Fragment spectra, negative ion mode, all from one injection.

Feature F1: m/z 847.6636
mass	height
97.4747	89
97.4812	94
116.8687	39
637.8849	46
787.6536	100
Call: Composition C47H93NO9P-; not identified further. The selected precursor is its M+1 isotope peak. It comes off at 12.4 min. Collision energy 25.

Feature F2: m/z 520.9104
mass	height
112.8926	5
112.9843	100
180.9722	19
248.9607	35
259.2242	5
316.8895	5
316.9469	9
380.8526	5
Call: Likely inorganic or metal-containing ion. It comes off at 12.4 min. Collision energy 25.

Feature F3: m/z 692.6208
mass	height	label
148.8832	16
304.8221	17
530.0955	17
570.2449	17
614.5843	21
646.6157	100	C42H80NO3-
Call: Tentative composition C43H82NO5-. It comes off at 12.4 min. Collision energy 25.

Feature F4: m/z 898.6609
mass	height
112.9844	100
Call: Tentative composition C48H93NNaO12-. This ion alone may not settle the call. It comes off at 12.4 min. Collision energy 25.

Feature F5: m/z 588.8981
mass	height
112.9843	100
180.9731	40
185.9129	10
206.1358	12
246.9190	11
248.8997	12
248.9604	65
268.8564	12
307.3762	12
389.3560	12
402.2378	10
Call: Likely inorganic or metal-containing ion. It comes off at 12.4 min. Collision energy 25.

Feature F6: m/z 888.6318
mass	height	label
80.0342	7
102.9556	100	HNaO3P-
189.0922	7	C12H13O2-
344.0985	8
567.0384	8
704.2985	8
Call: Tentative composition C46H92NNaO11P-. This ion alone may not settle the call. It comes off at 12.4 min. Collision energy 25.

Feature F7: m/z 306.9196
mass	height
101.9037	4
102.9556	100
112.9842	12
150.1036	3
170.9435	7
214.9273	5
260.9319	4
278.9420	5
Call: Likely inorganic or metal-containing ion. It comes off at 12.4 min. Collision energy 25.

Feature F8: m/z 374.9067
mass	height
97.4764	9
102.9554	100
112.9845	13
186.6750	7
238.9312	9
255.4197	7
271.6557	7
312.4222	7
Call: Probably not a sample metabolite as such: salt cluster ion, C5H5O10ClNa5-. This scan alone may not settle the call. It comes off at 12.4 min. Collision energy 25.

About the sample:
Species: Homo sapiens
Mass spectrometer: Thermo Q Exactive Orbitrap
Material: renal cancer cells
Method: negative ion mode
Strain: RCC4
Extract: methanol-chloroform lipid extraction
Genotype: STBD1 knockdown (shSTBD1)
Medium: DMEM with 10% fetal bovine serum
Title: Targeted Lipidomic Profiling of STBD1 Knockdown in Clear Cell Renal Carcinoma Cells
